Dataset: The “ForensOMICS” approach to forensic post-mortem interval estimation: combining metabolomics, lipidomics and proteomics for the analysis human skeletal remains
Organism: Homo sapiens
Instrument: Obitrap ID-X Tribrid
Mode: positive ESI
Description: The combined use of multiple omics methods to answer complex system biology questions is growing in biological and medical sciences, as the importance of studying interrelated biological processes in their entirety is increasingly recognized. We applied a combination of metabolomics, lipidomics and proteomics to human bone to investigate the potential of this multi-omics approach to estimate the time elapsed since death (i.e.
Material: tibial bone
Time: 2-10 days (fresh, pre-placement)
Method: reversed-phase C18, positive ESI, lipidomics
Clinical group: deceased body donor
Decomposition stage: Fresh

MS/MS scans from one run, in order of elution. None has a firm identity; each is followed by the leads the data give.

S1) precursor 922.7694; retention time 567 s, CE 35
95.085, 22 C7H11+ / 107.085, 11 C8H11+ / 109.101, 12 C8H13+ / 121.101, 11 C9H13+ / 125.096, 9 C8H13O+ / 133.101, 8 C10H13+ / 135.117, 11 C10H15+ / 151.111, 10 C10H15O+ / 163.111, 8 C11H15O+ / 275.200, 33 C18H27O2+ / 293.211, 37 C18H29O3+ / 313.273, 15 C19H37O3+ / 339.289, 15 C21H39O3+ / 493.389, 10 C30H53O5+ / 531.404, 7 / 575.503, 10 C37H67O4+ / 577.518, 100 C37H69O4+ / 579.527, 12 / 587.466, 14 / 589.480, 10 C37H65O5+ / 605.477, 37 C37H65O6+ / 613.482, 22 / 615.499, 13 / 623.487, 13 C37H67O7+ / 631.493, 36 / 649.503, 13 C39H69O7+ / 869.720, 27 C55H97O7+ (2 H2O + NH3 lost) / 887.729, 18 C55H99O8+ (H2O + NH3 lost)
Assignment: C55H104NO9+; most likely C55H100O9 as [M+NH4]+. No structure assigned. Likely class: Glycerolipids.

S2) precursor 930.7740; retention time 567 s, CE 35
95.085, 16 C7H11+ / 97.101, 7 C7H13+ / 105.070, 6 C8H9+ / 107.085, 7 C8H11+ / 109.101, 9 C8H13+ / 121.101, 12 C9H13+ / 133.101, 6 C10H13+ / 135.116, 9 C10H15+ / 147.116, 6 C11H15+ / 149.132, 6 C11H17+ / 161.096, 6 C11H13O+ / 161.132, 7 C12H17+ / 163.112, 6 C11H15O+ / 257.190, 9 C18H25O+ / 275.200, 49 C18H27O2+ / 277.216, 23 C18H29O2+ / 279.232, 6 C18H31O2+ / 339.289, 18 C21H39O3+ / 601.519, 33 C39H69O4+ / 603.534, 29 C39H71O4+ / 613.482, 100 C39H65O5+ / 615.498, 36 C39H67O5+ / 617.514, 44 C39H69O5+ / 619.529, 7 C39H71O5+ / 631.493, 63 C39H67O6+ / 773.629, 8 C48H85O7+ / 877.725, 10 C57H97O6+ (2 H2O + NH3 lost) / 895.738, 16 C57H99O7+ (H2O + NH3 lost)
Assignment: Best ion formula, uncertain: C57H104NO8+.

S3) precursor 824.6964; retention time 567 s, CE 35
93.070, 14 C7H9+ / 95.085, 40 C7H11+ / 97.101, 12 C7H13+ / 107.085, 9 C8H11+ / 109.101, 25 C8H13+ / 121.101, 14 C9H13+ / 123.117, 9 C9H15+ / 133.101, 10 C10H13+ / 135.116, 10 C10H15+ / 151.112, 8 C10H15O+ / 161.132, 9 C12H17+ / 243.211, 11 C18H27+ / 261.221, 29 C18H29O+ / 277.216, 36 C18H29O2+ / 285.241, 8 C17H33O3+ / 313.274, 9 C19H37O3+ / 495.441, 100 C31H59O4+ / 517.425, 46 / 519.441, 13 C33H59O4+ / 521.456, 28 C33H61O4+ / 523.399, 9 C31H55O6+ / 525.411, 12 / 533.419, 52 / 545.457, 20 / 549.487, 50 C35H65O4+ / 561.451, 23 / 573.487, 19 / 589.482, 40
Assignment: Best ion formula, uncertain: C49H94NO8+.

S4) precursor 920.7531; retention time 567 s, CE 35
93.070, 15 C7H9+ / 95.085, 24 C7H11+ / 107.085, 8 C8H11+ / 109.101, 17 C8H13+ / 119.085, 8 C9H11+ / 121.101, 15 C9H13+ / 123.116, 8 C9H15+ / 135.117, 12 C10H15+ / 137.096, 10 C9H13O+ / 147.116, 8 C11H15+ / 245.190, 9 C17H25O+ / 263.200, 9 C17H27O2+ / 273.184, 23 C18H25O2+ / 275.200, 27 C18H27O2+ / 291.195, 45 C18H27O3+ / 313.273, 17 C19H37O3+ / 339.289, 24 C21H39O3+ / 365.233, 20 C21H33O5+ / 575.503, 41 C37H67O4+ / 577.518, 100 C37H69O4+ / 587.466, 26 C37H63O5+ / 603.461, 43 C37H63O6+ / 613.482, 37 / 621.472, 53 C37H65O7+ / 629.477, 56 / 647.487, 46 C39H67O7+ / 867.706, 12 C55H95O7+ (2 H2O + NH3 lost) / 885.717, 19 C55H97O8+ (H2O + NH3 lost)
Assignment: C55H102NO9+; most likely C55H98O9 as [M+NH4]+. No structure assigned. Likely class: Glycerolipids.

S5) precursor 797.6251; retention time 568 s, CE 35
95.085, 3 C7H11+ / 97.101, 2 C7H13+ / 109.101, 2 C8H13+ / 125.096, 1 C8H13O+ / 135.116, 1 C10H15+ / 189.111, 1 C9H17O4+ / 195.099, 1 C9H16NaO3+ / 204.123, 1 / 221.115, 3 C11H18NaO3+ / 227.128, 6 C12H19O4+ / 228.131, 2 / 265.253, 1 C18H33O+ / 492.377, 1 / 493.388, 1 C30H53O5+ / 497.385, 2 / 498.382, 10 / 509.384, 4 C30H53O6+ / 510.388, 6 / 515.371, 6 / 523.401, 2 / 524.396, 13 / 541.387, 3 C32H54NaO5+ / 577.519, 7 C37H69O4+ / 591.535, 1 C38H71O4+ / 592.538, 4 / 603.535, 2 C39H71O4+ / 762.632, 5 / 797.626, 100 C48H86NaO7+ (precursor)
Assignment: Best ion formula, uncertain: C48H86NaO7+. The spectrum may be mixed.

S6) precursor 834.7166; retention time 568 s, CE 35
93.070, 18 C7H9+ / 95.085, 35 C7H11+ / 107.085, 15 C8H11+ / 109.101, 27 C8H13+ / 121.101, 24 C9H13+ / 123.117, 13 C9H15+ / 135.117, 27 C10H15+ / 149.132, 21 C11H17+ / 163.148, 13 C12H19+ / 243.211, 21 C18H27+ / 253.143, 19 C14H21O4+ / 261.221, 53 C18H29O+ / 311.258, 13 C19H35O3+ / 317.248, 14 C21H33O2+ / 339.290, 10 C21H39O3+ / 493.391, 13 / 517.425, 59 C33H57O4+ / 519.441, 39 C33H59O4+ / 521.457, 57 C33H61O4+ / 535.400, 14 C32H55O6+ / 545.456, 100 C35H61O4+ / 547.472, 40 C35H63O4+ / 571.472, 29 / 573.489, 41 C37H65O4+ / 599.503, 51 / 603.534, 15 C39H71O4+ / 781.669, 27 C51H89O5+ (2 H2O + NH3 lost) / 799.678, 99 C51H91O6+ (H2O + NH3 lost)
Assignment: Best ion formula, uncertain: C51H96NO7+.

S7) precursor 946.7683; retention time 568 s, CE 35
95.085, 25 C7H11+ / 107.085, 10 C8H11+ / 109.101, 9 C8H13+ / 121.101, 16 C9H13+ / 135.116, 12 C10H15+ / 137.096, 14 C9H13O+ / 151.111, 11 C10H15O+ / 273.184, 16 C18H25O2+ / 275.200, 28 C18H27O2+ / 291.195, 42 C18H27O3+ / 317.211, 17 C20H29O3+ / 339.290, 40 C21H39O3+ / 365.233, 13 C21H33O5+ / 531.405, 9 C33H55O5+ / 577.519, 59 C37H69O4+ / 601.519, 18 C39H69O4+ / 603.535, 67 C39H71O4+ / 611.467, 9 / 613.483, 66 C39H65O5+ / 629.477, 96 C39H65O6+ / 645.472, 16 C39H65O7+ / 647.488, 100 C39H67O7+ / 655.493, 16 / 673.502, 26 C41H69O7+ / 893.720, 20 C57H97O7+ (2 H2O + NH3 lost) / 895.736, 14 / 911.731, 24 C57H99O8+ (H2O + NH3 lost) / 946.764, 24 C57H104NO9+ (precursor)
Assignment: Best ion formula, uncertain: C57H104NO9+.

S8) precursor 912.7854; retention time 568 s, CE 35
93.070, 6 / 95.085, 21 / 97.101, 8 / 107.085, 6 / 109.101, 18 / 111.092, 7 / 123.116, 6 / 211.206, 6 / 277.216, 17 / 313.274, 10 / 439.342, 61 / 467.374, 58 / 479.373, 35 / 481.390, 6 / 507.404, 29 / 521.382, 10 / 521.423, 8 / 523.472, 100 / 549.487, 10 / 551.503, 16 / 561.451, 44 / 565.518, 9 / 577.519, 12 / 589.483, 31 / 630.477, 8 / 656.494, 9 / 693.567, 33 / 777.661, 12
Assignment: Low-mass fragments fit 123.116 C9H15+, 111.092 C6H11N2+, 109.101 C8H13+, 107.085 C8H11+, 97.101 C7H13+, 95.085 C7H11+, 93.070 C7H9+.

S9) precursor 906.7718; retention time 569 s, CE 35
93.070, 12 C7H9+ / 95.085, 22 C7H11+ / 97.101, 10 C7H13+ / 107.085, 8 C8H11+ / 109.101, 12 C8H13+ / 121.101, 16 C9H13+ / 123.117, 9 C9H15+ / 135.117, 9 C10H15+ / 259.206, 11 C18H27O+ / 275.200, 12 C18H27O2+ / 277.216, 23 C18H29O2+ / 339.289, 10 C21H39O3+ / 549.486, 13 C35H65O4+ / 575.504, 51 C37H67O4+ / 576.506, 21 / 577.517, 82 C37H69O4+ / 587.467, 18 / 588.470, 14 / 589.481, 89 C37H65O5+ / 591.498, 30 C37H67O5+ / 603.533, 10 C39H71O4+ / 615.498, 100 / 616.504, 9 / 617.510, 26 / 633.503, 12 / 853.724, 12 C55H97O6+ (2 H2O + NH3 lost) / 871.731, 15 / 906.775, 14 C55H104NO8+ (precursor)
Assignment: Best ion formula, uncertain: C55H104NO8+.

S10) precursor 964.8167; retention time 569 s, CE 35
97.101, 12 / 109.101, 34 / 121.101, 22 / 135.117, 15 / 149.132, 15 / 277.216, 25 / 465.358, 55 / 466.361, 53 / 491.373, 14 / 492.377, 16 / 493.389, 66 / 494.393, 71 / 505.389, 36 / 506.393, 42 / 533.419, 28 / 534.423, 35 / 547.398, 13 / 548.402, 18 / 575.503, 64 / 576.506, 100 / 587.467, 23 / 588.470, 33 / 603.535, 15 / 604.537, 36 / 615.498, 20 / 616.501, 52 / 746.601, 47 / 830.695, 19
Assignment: Low-mass fragments fit 149.132 C11H17+, 135.117 C10H15+, 121.101 C9H13+, 109.101 C8H13+, 97.101 C7H13+.

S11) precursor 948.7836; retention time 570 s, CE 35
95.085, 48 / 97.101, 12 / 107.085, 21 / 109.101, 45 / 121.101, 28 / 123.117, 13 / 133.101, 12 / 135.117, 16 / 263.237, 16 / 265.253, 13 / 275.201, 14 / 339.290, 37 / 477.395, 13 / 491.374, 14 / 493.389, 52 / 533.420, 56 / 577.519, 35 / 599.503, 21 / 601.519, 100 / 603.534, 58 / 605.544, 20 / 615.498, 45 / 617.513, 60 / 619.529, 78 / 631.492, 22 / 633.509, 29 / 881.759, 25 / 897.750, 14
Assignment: Low-mass fragments fit 135.117 C10H15+, 133.101 C10H13+, 123.117 C9H15+, 121.101 C9H13+, 109.101 C8H13+, 107.085 C8H11+, 97.101 C7H13+, 95.085 C7H11+.

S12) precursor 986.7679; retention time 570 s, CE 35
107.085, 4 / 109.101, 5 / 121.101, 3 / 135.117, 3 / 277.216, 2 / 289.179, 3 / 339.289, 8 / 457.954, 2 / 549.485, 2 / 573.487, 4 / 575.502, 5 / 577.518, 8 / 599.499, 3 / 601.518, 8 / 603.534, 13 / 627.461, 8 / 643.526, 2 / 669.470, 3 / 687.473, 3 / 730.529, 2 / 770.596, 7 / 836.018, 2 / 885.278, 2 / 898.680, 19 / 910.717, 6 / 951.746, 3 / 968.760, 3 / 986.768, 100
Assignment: Low-mass fragments fit 135.117 C10H15+, 121.101 C9H13+, 109.101 C8H13+, 107.085 C8H11+.

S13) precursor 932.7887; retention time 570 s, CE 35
95.085, 13 C7H11+ / 107.085, 8 C8H11+ / 109.101, 9 C8H13+ / 121.101, 10 C9H13+ / 135.117, 7 C10H15+ / 145.101, 5 C11H13+ / 161.132, 8 C12H17+ / 265.252, 7 C18H33O+ / 275.200, 16 C18H27O2+ / 277.216, 20 C18H29O2+ / 339.289, 6 C21H39O3+ / 575.503, 16 C37H67O4+ / 577.519, 15 C37H69O4+ / 587.467, 24 C37H63O5+ / 601.519, 16 C39H69O4+ / 603.535, 43 C39H71O4+ / 605.479, 5 C37H65O6+ / 605.540, 6 / 613.482, 22 / 614.486, 10 / 615.498, 100 C39H67O5+ / 617.513, 22 C39H69O5+ / 619.525, 7 / 631.494, 9 C39H67O6+ / 633.502, 10 / 869.719, 6 C55H97O7+ (C2H9NO lost) / 897.742, 10 / 932.782, 13 C57H106NO8+ (precursor)
Assignment: Best ion formula, uncertain: C57H106NO8+.

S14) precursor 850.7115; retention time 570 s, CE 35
93.070, 15 C7H9+ / 95.085, 26 C7H11+ / 107.085, 10 C8H11+ / 109.101, 17 C8H13+ / 121.101, 16 C9H13+ / 133.101, 8 C10H13+ / 135.117, 18 C10H15+ / 243.210, 10 C18H27+ / 261.221, 24 C18H29O+ / 277.216, 32 C18H29O2+ / 293.211, 44 C18H29O3+ / 517.426, 12 C33H57O4+ / 521.456, 100 C33H61O4+ / 523.472, 19 C33H63O4+ / 533.419, 15 C33H57O5+ / 543.441, 12 / 545.456, 13 C35H61O4+ / 559.436, 14 / 561.450, 17 C35H61O5+ / 571.471, 9 / 575.504, 11 C37H67O4+ / 577.445, 26 C35H61O6+ / 587.466, 13 / 589.482, 9 C37H65O5+ / 599.503, 11 / 605.478, 18 C37H65O6+ / 615.498, 19 / 799.681, 13
Assignment: Best ion formula, uncertain: C51H96NO8+.

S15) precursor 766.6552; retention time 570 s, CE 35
93.069, 3 / 95.085, 9 C7H11+ / 97.101, 3 / 109.101, 28 C8H13+ / 121.101, 4 / 123.116, 2 / 135.116, 4 C10H15+ / 155.106, 3 / 173.117, 7 C9H17O3+ / 239.237, 2 / 265.252, 5 C18H33O+ / 467.373, 61 C28H51O5+ / 493.389, 100 C30H53O5+ / 577.518, 57 C37H69O4+
Assignment: Best ion formula, uncertain: C46H88NO7+.

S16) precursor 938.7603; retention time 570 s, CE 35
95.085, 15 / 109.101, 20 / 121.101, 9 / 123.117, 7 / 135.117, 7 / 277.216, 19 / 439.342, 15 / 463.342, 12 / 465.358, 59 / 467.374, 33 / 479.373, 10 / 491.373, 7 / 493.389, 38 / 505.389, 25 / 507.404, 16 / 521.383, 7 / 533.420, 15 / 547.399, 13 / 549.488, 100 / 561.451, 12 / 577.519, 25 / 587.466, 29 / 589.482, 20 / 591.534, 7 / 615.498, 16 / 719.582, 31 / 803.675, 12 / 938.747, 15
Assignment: Low-mass fragments fit 135.117 C10H15+, 123.117 C9H15+, 121.101 C9H13+, 109.101 C8H13+, 95.085 C7H11+. The spectrum may be mixed.

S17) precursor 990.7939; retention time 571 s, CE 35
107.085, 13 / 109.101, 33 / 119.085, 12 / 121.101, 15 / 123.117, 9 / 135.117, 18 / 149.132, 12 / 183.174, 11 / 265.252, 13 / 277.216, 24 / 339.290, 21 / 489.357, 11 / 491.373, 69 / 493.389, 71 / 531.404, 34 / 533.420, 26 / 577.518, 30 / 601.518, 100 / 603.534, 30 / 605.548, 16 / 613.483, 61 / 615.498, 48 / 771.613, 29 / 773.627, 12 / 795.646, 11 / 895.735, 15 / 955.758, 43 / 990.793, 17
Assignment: Low-mass fragments fit 149.132 C11H17+, 135.117 C10H15+, 123.117 C9H15+, 121.101 C9H13+, 119.085 C9H11+, 109.101 C8H13+, 107.085 C8H11+. The spectrum may be mixed.

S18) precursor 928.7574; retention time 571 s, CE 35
95.085, 29 C7H11+ / 109.101, 21 C8H13+ / 111.091, 15 / 121.101, 17 C9H13+ / 273.185, 15 C18H25O2+ / 275.201, 14 C18H27O2+ / 289.180, 27 C18H25O3+ / 291.195, 12 C18H27O3+ / 293.211, 72 C18H29O3+ / 351.213, 13 / 523.472, 44 C33H63O4+ / 561.450, 30 C35H61O5+ / 575.502, 18 C37H67O4+ / 577.518, 31 C37H69O4+ / 589.482, 23 C37H65O5+ / 597.487, 15 C39H65O4+ / 599.502, 13 C39H67O4+ / 601.444, 14 C37H61O6+ / 601.519, 47 C39H69O4+ / 603.535, 28 C39H71O4+ / 611.466, 43 C39H63O5+ / 613.482, 16 C39H65O5+ / 627.460, 23 C39H63O6+ / 629.476, 100 C39H65O6+ / 631.493, 43 C39H67O6+ / 672.488, 14 / 693.564, 13 C42H77O7+ / 893.718, 24 C57H97O7+ (H2O + NH3 lost)
Assignment: Best ion formula, uncertain: C57H102NO8+.

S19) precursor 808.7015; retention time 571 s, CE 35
93.070, 13 C7H9+ / 95.085, 42 C7H11+ / 109.101, 30 C8H13+ / 121.101, 15 C9H13+ / 123.117, 13 C9H15+ / 135.117, 19 C10H15+ / 149.132, 12 C11H17+ / 243.210, 19 C18H27+ / 253.143, 15 C14H21O4+ / 261.221, 41 C18H29O+ / 313.273, 14 C19H37O3+ / 491.410, 18 C31H55O4+ / 493.388, 28 C30H53O5+ / 493.426, 23 / 495.441, 60 C31H59O4+ / 509.382, 19 C30H53O6+ / 509.416, 19 / 517.425, 100 / 519.441, 28 C33H59O4+ / 521.456, 79 C33H61O4+ / 545.457, 56 / 547.473, 14 / 549.488, 40 C35H65O4+ / 573.487, 55 / 577.519, 17 C37H69O4+ / 591.491, 12 / 755.654, 24 C49H87O5+ (2 H2O + NH3 lost) / 773.662, 53 C49H89O6+ (H2O + NH3 lost)
Assignment: Best ion formula, uncertain: C49H94NO7+.
